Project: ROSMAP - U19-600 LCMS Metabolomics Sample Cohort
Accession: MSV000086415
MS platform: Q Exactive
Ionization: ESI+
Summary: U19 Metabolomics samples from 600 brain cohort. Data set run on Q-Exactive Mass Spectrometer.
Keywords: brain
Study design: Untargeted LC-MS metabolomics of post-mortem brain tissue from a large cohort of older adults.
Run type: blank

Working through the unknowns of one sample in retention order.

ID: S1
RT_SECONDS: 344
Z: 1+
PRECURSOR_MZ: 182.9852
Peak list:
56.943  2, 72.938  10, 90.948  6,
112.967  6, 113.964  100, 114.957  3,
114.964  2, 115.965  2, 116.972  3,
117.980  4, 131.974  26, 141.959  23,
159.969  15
Reads as inorganic or metal-containing ion. Estimated probability 0.80.

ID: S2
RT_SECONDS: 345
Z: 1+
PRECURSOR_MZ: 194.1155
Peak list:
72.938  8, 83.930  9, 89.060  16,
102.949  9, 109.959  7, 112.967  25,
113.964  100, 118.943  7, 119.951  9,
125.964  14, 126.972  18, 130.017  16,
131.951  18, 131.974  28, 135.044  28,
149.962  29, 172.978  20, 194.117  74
Reads as inorganic or metal-containing ion. A better scan would help confirm this. Estimated probability 0.78.

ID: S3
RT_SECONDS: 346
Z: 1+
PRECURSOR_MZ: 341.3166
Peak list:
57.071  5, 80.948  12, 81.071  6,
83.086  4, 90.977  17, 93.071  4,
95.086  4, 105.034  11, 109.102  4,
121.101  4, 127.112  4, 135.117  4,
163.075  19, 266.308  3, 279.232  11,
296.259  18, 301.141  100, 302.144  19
Neutral losses: C2H7N to 296.259. Tentative composition C20H41N2O2+. Another ion of the same compound would help confirm this. Some main peaks are unassigned, so the spectrum may be mixed.
